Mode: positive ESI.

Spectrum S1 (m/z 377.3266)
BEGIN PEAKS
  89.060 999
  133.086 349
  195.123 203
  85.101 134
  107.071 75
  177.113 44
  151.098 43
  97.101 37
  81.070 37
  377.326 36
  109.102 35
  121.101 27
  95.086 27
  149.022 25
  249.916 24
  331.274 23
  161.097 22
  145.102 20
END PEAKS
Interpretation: Tentatively 2-[2-[2-(2-tridecoxyethoxy)ethoxy]ethoxy]ethanol, CCCCCCCCCCCCCOCCOCCOCCOCCO or a related isomer (C21H44O5, [M+H]+). Confidence 0.62. Retention 11.1 min.
Structure candidates for C21H44O5 [M+H]+, most likely first: 2-[2-[2-(2-tridecoxyethoxy)ethoxy]ethoxy]ethanol, CCCCCCCCCCCCCOCCOCCOCCOCCO (0.62); other (0.38)
Annotated peaks: 377.326 precursor; 195.123 C8H19O5+ (C13H26 lost); 151.098 C6H15O4+; 107.071 C4H11O3+; 85.101 C6H13+

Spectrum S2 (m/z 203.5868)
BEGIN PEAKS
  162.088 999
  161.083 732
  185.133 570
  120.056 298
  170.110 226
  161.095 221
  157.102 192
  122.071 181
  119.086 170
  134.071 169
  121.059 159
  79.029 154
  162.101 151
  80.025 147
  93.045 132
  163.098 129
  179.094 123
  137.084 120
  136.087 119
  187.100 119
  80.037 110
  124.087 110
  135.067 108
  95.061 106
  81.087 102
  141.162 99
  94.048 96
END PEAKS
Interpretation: Formula: undetermined. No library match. Retention 11.3 min.

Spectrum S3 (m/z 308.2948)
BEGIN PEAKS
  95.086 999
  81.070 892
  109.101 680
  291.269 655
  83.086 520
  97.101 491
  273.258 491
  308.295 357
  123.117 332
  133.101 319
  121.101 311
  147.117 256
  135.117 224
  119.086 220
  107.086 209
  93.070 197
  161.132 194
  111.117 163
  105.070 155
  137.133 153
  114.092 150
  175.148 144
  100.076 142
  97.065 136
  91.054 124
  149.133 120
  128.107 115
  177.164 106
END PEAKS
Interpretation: A weak lead: FA 20:2 amide, C20H37NO, [M+H]+. Confidence 0.50. Retention 11.3 min.
Annotated peaks: 308.295 precursor; 291.269 C20H35O+ (NH3 lost); 273.258 C20H33+ (H2O + NH3 lost); 177.164 C13H21+ (C7H17NO lost); 161.132 C12H17+ (C8H21NO lost); 149.133 C11H17+ (C9H21NO lost); 147.117 C11H15+ (C9H23NO lost); 137.133 C10H17+ (C10H21NO lost); 135.117 C10H15+ (C10H23NO lost); 133.101 C10H13+ (C10H25NO lost); 128.107 C7H14NO+ (C13H24 lost); 123.117 C9H15+ (C11H23NO lost); 121.101 C9H13+ (C11H25NO lost); 119.086 C9H11+ (C11H27NO lost); 114.092 C6H12NO+ (C14H26 lost); 111.117 C8H15+ (C12H23NO lost); 109.101 C8H13+ (C12H25NO lost); 107.086 C8H11+; 105.070 C8H9+; 100.076 C5H10NO+; 97.101 C7H13+; 97.065 C6H9O+; 95.086 C7H11+; 93.070 C7H9+; 91.054 C7H7+; 83.086 C6H11+; 81.070 C6H9+

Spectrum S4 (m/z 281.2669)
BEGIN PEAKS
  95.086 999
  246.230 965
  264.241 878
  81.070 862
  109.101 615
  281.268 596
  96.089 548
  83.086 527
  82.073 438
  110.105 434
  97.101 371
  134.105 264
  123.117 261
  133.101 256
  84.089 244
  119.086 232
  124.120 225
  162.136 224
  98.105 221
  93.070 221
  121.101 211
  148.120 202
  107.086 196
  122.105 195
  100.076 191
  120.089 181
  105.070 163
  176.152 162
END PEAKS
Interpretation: The ion is C18H34NO+. What was isolated is the M+1 isotope of that ion. Retention 11.3 min.

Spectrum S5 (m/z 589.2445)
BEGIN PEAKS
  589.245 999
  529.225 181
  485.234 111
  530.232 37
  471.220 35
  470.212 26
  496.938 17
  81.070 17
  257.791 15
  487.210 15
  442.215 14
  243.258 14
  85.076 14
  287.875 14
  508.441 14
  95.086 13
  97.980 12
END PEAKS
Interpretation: Ion formula probably C35H33N4O5+. Confidence 0.54. Retention 11.3 min.
Structure candidates for C35H32N4O5 [M+H]+, most likely first: C=CC1=C(C)c2cc3[nH]c(c(C=CC(=O)O)c3C)c3c4nc(cc5[nH]c(cc1n2)c(C)c5CC)C(C)=C4C(=O)C3C(=O)OC (0.26); other (0.74)
Annotated peaks: 589.245 precursor; 529.225 C33H29N4O3+ (C2H4O2 lost); 485.234 C32H29N4O+ (C3H4O4 lost); 471.220 C33H29NO2+•; 470.212 C33H28NO2+ (C2H5N3O3 lost); 95.086 C7H11+; 85.076 C4H9N2+; 81.070 C6H9+

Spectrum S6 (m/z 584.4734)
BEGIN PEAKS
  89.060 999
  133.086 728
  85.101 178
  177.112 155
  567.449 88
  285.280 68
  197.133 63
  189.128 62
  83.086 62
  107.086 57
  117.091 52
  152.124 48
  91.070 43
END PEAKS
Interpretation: Tentatively CCCCCCCCCCCCCCOCCOCCOCCOCCOCCOCCOCCOCCO or a related isomer (C30H62O9, [M+NH4]+). Class: Organooxygen compounds. Confidence 0.63. Retention 11.3 min.
Structure candidates for C30H62O9 [M+NH4]+, most likely first: CCCCCCCCCCCCCCOCCOCCOCCOCCOCCOCCOCCOCCO (0.63); other (0.37)
Annotated peaks: 567.449 C30H63O9+ (NH3 lost); 285.280 C18H37O2+; 197.133 C15H17+; 189.128 C13H17O+; 177.112 C8H17O4+; 133.086 C6H13O3+; 117.091 C6H13O2+; 107.086 C8H11+; 89.060 C4H9O2+; 85.101 C6H13+; 83.086 C6H11+

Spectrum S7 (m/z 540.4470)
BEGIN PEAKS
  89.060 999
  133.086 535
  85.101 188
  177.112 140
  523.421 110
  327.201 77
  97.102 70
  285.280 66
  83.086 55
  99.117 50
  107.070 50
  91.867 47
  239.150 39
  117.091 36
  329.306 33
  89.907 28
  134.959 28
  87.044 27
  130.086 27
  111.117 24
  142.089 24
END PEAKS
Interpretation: Tentatively CCCCCCCCCCCCCCOCCOCCOCCOCCOCCOCCOCCO or a related isomer (C28H58O8, [M+NH4]+). Confidence 0.52. Retention 11.3 min.
Structure candidates for C28H58O8 [M+NH4]+, most likely first: CCCCCCCCCCCCCCOCCOCCOCCOCCOCCOCCOCCO (0.52); other (0.48)
Annotated peaks: 523.421 C28H59O8+ (NH3 lost); 327.201 C14H31O8+; 107.070 C4H11O3+; 99.117 C7H15+; 97.102 C7H13+; 85.101 C6H13+; 83.086 C6H11+

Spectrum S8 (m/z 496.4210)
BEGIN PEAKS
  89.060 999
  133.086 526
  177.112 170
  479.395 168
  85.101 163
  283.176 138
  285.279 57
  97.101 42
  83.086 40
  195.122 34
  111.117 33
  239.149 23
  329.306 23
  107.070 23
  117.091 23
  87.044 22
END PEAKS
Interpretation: Tentatively 3,6,9,12,15,18-Hexaoxadotriacontan-1-ol, CCCCCCCCCCCCCCOCCOCCOCCOCCOCCOCCO or a related isomer (C26H54O7, [M+NH4]+). Confidence 0.59. Retention 11.4 min.
Structure candidates for C26H54O7 [M+NH4]+, most likely first: 3,6,9,12,15,18-Hexaoxadotriacontan-1-ol, CCCCCCCCCCCCCCOCCOCCOCCOCCOCCOCCO (0.59); other (0.41)
Annotated peaks: 479.395 C26H55O7+ (NH3 lost); 283.176 C12H27O7+; 97.101 C7H13+; 85.101 C6H13+

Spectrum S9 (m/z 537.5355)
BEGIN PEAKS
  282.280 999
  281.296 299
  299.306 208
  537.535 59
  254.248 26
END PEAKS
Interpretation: [M+H]+ of C34H68N2O2; probably N-[2-(hexadecanoylamino)ethyl]hexadecanamide, CCCCCCCCCCCCCCCC(=O)NCCNC(=O)CCCCCCCCCCCCCCC or a near isomer. Class: Fatty Acyls. Confidence 0.73. Retention 11.4 min.
Structure candidates for C34H68N2O2 [M+H]+, most likely first: N-[2-(hexadecanoylamino)ethyl]hexadecanamide, CCCCCCCCCCCCCCCC(=O)NCCNC(=O)CCCCCCCCCCCCCCC (0.73); 2-hexyl-N-[2-(2-hexyldecanoylamino)ethyl]decanamide, CCCCCCCCC(CCCCCC)C(=O)NCCNC(=O)C(CCCCCC)CCCCCCCC (0.04); other (0.23)
Annotated peaks: 537.535 precursor; 299.306 C18H39N2O+; 282.280 C18H36NO+; 281.296 C18H37N2+

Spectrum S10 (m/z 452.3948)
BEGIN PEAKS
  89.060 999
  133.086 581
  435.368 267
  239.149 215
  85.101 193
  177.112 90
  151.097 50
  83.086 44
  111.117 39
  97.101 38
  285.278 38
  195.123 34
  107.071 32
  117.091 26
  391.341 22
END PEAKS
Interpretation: Tentatively CCCCCCCCCCCCCCOCCOCCOCCOCCOCCO or a related isomer (C24H50O6, [M+NH4]+). Class: Organooxygen compounds. Confidence 0.54. Retention 11.4 min.
Structure candidates for C24H50O6 [M+NH4]+, most likely first: CCCCCCCCCCCCCCOCCOCCOCCOCCOCCO (0.54); other (0.46)
Annotated peaks: 435.368 C24H51O6+ (NH3 lost); 239.149 C10H23O6+; 151.097 C6H15O4+; 85.101 C6H13+; 83.086 C6H11+

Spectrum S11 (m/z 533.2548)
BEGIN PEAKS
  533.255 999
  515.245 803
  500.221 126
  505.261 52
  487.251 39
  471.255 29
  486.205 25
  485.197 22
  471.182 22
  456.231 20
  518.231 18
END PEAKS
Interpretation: C33H33N4O3+; most likely C33H32N4O3 as [M+H]+. No structure assigned. Class: Tetrapyrroles and derivatives. Confidence 0.81. Retention 11.4 min.
Annotated peaks: 533.255 precursor; 515.245 C33H31N4O2+ (H2O lost); 505.261 C32H33N4O2+ (CO lost); 500.221 C32H28N4O2+•

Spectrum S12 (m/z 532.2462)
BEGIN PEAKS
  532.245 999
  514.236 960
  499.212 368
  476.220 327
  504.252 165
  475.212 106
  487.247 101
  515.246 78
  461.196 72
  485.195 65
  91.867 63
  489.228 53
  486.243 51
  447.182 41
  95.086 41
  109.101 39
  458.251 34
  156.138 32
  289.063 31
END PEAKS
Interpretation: Precursor loses H2O to 514.236, CO to 504.252. Candidate ion formulas, none certain: C33H35NNaO4+ 0.29. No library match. Retention 11.4 min.

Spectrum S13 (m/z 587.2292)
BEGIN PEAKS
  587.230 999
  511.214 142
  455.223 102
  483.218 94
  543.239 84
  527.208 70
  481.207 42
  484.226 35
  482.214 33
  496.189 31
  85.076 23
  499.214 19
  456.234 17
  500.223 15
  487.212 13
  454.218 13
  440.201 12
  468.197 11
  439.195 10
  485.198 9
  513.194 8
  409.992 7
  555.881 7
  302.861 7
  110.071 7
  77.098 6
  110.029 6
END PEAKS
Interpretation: C35H31N4O5+; most likely C35H30N4O5 as [M+H]+. No structure assigned. Class: Tetrapyrroles and derivatives. Confidence 0.74. Retention 11.4 min.
Structure candidates for C35H30N4O5 [M+H]+, most likely first: C=CC1=C(C)c2cc3[nH]c(c(C=CC(=O)O)c3C)c3c4nc(cc5[nH]c(cc1n2)c(C)c5C=C)C(C)=C4C(=O)C3C(=O)OC (0.44); other (0.56)
Annotated peaks: 587.230 precursor; 543.239 C34H31N4O3+ (CO2 lost); 527.208 C33H27N4O3+ (C2H4O2 lost); 511.214 C33H27N4O2+ (C2H4O3 lost); 500.223 C34H30NO3+ (CHN3O2 lost); 499.214 C32H27N4O2+ (C3H4O3 lost); 496.189 C32H24N4O2+•; 487.212 C31H27N4O2+ (C4H4O3 lost); 485.198 C31H25N4O2+ (C4H6O3 lost); 468.197 C33H26NO2+ (C2H5N3O3 lost); 456.234 C33H30NO+ (C2HN3O4 lost); 454.218 C33H28NO+ (C2H3N3O4 lost); 440.201 C32H26NO+ (C3H5N3O4 lost); 110.071 C5H8N3+; 85.076 C4H9N2+

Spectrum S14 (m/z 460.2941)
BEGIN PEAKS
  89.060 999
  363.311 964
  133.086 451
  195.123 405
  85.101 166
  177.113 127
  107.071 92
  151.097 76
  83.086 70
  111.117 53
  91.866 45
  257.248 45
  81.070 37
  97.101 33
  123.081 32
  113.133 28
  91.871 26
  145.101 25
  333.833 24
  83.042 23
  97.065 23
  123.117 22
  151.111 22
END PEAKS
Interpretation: [M+NH4]+ of C20H42O8S; probably CCCCCCCCCCCCOCCOCCOCCOCCOS(=O)(=O)O or a near isomer. Class: Organic sulfuric acids and derivatives. Confidence 0.75. Retention 11.5 min.
Structure candidates for C20H42O8S [M+NH4]+, most likely first: CCCCCCCCCCCCOCCOCCOCCOCCOS(=O)(=O)O (0.75); other (0.25)
Annotated peaks: 363.311 C20H43O5+ (H3NO3S lost); 257.248 C16H33O2+; 195.123 C8H19O5+; 177.113 C8H17O4+; 151.097 C6H15O4+; 133.086 C6H13O3+; 111.117 C8H15+; 107.071 C4H11O3+; 89.060 C4H9O2+; 85.101 C6H13+; 83.086 C6H11+

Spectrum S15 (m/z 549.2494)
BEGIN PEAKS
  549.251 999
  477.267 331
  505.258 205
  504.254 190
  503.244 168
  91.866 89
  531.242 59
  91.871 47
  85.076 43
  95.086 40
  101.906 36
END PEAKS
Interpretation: C33H33N4O4+; most likely C33H32N4O4 as [M+H]+. No structure assigned. Retention 11.5 min.

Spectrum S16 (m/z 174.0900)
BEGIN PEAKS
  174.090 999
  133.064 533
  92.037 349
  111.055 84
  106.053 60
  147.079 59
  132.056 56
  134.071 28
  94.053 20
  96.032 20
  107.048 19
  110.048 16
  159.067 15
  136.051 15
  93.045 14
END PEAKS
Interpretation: Precursor loses HCN to 147.079. Low-mass fragments fit 134.071 C7H8N3+, 132.056 C7H6N3+. Formula: undetermined. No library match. Retention 11.5 min.

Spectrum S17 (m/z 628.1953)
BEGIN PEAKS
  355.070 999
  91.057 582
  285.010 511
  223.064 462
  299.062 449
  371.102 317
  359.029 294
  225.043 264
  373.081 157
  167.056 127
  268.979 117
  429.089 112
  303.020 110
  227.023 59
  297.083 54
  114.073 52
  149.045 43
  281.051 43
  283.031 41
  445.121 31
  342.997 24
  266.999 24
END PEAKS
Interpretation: Reads as siloxane background ion. Confidence 0.95. Retention 11.5 min.

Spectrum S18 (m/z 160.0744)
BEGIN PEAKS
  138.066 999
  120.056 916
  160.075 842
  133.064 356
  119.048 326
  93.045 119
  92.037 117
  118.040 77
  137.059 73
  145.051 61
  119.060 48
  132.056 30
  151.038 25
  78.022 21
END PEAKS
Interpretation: Precursor loses HCN to 133.064. Low-mass fragments fit 145.051 C7H5N4+, 120.056 C6H6N3+, 118.040 C6H4N3+, 93.045 C5H5N2+. Formula: undetermined. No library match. Retention 11.6 min.

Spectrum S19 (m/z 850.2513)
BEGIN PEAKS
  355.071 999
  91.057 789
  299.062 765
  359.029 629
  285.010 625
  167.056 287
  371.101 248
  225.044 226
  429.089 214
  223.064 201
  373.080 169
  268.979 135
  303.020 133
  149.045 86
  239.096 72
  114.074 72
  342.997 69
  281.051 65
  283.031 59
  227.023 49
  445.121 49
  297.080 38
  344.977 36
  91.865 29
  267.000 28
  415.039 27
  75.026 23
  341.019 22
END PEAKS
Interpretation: Reads as siloxane background ion. Confidence 0.95. Retention 11.6 min.

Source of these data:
Source given for the study: environmental samples
Acquired on: Q Exactive
Study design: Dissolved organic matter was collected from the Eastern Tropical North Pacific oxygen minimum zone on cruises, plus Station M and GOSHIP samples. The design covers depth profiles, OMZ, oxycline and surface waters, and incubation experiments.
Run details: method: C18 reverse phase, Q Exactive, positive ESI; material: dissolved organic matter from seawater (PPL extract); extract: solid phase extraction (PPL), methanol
Data set: Lab ETNP 2017 and 2018
Tags: DOM, marine metabolomes
